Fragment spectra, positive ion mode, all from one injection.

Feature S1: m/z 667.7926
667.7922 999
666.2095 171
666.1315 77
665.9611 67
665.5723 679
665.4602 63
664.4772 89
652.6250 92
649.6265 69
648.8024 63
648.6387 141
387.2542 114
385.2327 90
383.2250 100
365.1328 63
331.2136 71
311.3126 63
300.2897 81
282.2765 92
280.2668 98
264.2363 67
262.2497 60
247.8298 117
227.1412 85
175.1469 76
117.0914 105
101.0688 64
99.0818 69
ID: Reads as inorganic or metal-containing ion. A better scan would help confirm this. (p = 0.77). RT 9.9 min.

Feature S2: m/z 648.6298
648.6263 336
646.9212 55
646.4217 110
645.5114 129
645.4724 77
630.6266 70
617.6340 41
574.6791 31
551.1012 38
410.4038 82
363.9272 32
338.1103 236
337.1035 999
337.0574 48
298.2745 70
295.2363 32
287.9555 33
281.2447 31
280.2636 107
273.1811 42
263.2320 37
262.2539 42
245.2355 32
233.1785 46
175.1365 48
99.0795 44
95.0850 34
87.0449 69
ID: Tentative composition C42H82NO3+. RT 9.9 min.

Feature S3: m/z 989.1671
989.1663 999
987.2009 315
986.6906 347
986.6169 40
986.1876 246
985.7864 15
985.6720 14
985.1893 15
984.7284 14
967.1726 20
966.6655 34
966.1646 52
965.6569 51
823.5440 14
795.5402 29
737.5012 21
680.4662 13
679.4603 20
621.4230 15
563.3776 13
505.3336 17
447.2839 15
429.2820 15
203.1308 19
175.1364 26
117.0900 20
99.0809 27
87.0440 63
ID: Small ions: 99.0809 C6H11O+, 87.0440 C4H7O2+. RT 10.0 min.

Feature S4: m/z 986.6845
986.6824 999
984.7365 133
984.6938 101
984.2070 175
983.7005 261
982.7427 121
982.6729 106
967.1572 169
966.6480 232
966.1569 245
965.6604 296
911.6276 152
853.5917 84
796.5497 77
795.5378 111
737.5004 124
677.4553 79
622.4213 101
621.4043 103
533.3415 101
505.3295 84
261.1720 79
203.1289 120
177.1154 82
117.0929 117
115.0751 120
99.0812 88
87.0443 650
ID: Small ions: 99.0812 C6H11O+, 87.0443 C4H7O2+. RT 10.0 min.

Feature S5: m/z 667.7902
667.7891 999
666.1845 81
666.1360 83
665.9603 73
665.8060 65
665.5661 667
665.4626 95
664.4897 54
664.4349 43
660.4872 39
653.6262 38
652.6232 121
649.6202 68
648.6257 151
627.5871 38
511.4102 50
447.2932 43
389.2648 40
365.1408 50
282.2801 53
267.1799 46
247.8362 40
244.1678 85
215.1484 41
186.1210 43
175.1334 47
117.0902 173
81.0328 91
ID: Reads as inorganic or metal-containing ion. A better scan would help confirm this. (p = 0.78). RT 9.9 min.

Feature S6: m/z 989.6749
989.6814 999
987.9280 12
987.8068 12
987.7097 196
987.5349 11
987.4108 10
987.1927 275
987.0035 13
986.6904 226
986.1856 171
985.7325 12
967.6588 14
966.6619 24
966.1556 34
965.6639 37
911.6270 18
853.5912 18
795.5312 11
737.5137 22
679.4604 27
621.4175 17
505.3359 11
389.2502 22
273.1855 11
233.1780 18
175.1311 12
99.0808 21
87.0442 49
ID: Small ions: 99.0808 C6H11O+, 87.0442 C4H7O2+. RT 10.0 min.

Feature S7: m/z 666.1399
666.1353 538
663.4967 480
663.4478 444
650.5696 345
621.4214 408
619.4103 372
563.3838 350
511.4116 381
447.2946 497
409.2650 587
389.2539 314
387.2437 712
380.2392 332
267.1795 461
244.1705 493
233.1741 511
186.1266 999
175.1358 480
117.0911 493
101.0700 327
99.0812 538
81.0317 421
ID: Reads as inorganic or metal-containing ion. A better scan would help confirm this. (p = 0.78). RT 9.9 min.

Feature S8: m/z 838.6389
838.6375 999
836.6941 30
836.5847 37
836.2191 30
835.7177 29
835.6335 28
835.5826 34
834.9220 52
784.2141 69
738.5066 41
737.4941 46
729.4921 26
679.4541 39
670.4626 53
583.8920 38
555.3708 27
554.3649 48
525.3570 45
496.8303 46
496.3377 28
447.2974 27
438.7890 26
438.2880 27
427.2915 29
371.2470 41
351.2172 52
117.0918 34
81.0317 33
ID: Tentative composition C46H89NNaO10+. This ion alone may not settle the call. RT 9.9 min.

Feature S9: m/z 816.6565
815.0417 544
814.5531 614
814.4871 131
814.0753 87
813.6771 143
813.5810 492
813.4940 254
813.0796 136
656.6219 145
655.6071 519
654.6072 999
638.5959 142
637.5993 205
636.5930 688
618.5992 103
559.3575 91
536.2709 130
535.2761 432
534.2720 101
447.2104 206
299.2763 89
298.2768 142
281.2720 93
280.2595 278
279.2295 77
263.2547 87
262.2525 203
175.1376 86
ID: Tentative composition C46H90NO10+. RT 9.9 min.

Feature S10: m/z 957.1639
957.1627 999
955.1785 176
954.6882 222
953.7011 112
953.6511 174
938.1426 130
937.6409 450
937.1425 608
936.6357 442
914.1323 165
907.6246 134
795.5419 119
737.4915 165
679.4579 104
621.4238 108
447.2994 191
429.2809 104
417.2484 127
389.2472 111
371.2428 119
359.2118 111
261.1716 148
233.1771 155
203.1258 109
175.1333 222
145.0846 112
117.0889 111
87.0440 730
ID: Small ions: 87.0440 C4H7O2+. RT 9.8 min.

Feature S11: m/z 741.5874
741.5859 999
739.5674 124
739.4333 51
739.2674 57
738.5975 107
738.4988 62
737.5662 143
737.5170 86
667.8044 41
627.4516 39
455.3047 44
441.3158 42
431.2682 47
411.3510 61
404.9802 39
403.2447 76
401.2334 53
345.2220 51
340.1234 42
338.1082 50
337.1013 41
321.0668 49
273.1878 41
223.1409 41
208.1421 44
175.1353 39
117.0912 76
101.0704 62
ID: Small ions: 117.0912 C6H13O2+, 101.0704 C4H9N2O+. RT 10.0 min.

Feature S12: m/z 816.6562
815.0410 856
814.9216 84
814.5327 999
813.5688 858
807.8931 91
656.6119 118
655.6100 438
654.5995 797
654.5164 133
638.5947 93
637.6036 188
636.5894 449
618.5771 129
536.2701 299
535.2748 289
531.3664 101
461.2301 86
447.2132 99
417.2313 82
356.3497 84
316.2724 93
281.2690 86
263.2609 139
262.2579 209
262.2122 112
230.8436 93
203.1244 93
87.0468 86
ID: Tentative composition C46H90NO10+. RT 9.9 min.

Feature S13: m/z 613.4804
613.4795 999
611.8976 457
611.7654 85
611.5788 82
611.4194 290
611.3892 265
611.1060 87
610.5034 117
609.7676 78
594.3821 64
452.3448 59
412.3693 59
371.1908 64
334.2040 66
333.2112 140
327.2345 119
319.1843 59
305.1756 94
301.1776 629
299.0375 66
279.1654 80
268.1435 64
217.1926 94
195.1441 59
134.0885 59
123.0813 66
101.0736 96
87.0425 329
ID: Tentative composition C39H65O5+. A better scan would help confirm this. RT 9.8 min.

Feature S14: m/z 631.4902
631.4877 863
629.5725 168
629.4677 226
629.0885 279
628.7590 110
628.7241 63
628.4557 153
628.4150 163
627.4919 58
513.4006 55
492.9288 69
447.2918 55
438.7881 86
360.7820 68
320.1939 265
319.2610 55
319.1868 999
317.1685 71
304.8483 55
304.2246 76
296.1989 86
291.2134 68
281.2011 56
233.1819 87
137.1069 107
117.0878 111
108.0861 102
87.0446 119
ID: Small ions: 137.1069 C8H13N2+, 87.0446 C4H7O2+. RT 9.8 min.

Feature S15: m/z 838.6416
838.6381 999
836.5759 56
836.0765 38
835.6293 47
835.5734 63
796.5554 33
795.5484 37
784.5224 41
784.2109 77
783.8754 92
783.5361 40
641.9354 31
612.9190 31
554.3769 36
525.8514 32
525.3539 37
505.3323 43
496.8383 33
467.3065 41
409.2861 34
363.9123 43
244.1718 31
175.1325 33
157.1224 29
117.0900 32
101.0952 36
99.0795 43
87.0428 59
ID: Tentative composition C46H89NNaO10+. This ion alone may not settle the call. RT 9.9 min.

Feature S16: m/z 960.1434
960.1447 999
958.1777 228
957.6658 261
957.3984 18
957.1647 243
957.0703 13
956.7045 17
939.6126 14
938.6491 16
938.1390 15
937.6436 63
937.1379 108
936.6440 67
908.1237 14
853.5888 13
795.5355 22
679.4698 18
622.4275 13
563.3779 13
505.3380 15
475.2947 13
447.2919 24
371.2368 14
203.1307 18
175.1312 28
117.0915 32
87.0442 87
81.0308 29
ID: Small ions: 117.0915 C6H13O2+, 87.0442 C4H7O2+. RT 9.8 min.

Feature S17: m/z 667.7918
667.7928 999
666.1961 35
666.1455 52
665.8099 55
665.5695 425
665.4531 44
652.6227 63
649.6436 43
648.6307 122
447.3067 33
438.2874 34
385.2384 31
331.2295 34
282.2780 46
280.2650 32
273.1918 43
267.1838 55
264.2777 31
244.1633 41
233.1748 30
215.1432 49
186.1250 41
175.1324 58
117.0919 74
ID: Reads as inorganic or metal-containing ion. A better scan would help confirm this. (p = 0.78). RT 9.9 min.

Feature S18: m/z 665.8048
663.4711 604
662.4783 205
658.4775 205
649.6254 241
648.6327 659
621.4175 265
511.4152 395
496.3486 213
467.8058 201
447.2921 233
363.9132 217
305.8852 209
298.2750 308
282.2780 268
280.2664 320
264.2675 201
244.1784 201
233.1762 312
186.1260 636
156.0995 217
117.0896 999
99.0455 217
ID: Reads as inorganic or metal-containing ion. A better scan would help confirm this. (p = 0.78). RT 9.9 min.

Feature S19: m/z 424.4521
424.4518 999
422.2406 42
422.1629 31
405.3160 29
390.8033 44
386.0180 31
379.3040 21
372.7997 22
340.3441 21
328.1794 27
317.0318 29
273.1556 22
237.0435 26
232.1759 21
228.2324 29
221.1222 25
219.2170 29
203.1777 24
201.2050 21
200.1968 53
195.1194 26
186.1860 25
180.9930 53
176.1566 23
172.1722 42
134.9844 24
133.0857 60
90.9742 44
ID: Tentative composition C28H58NO+. A better scan would help confirm this. RT 9.9 min.

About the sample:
Sample origin: Homo sapiens
Acquired on: maXis
Preparation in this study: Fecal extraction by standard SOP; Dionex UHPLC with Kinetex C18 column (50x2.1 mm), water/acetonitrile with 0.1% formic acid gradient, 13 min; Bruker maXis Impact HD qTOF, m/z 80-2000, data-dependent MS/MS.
Sample metadata: material: feces
Data set: Danone fermentation study
Accession: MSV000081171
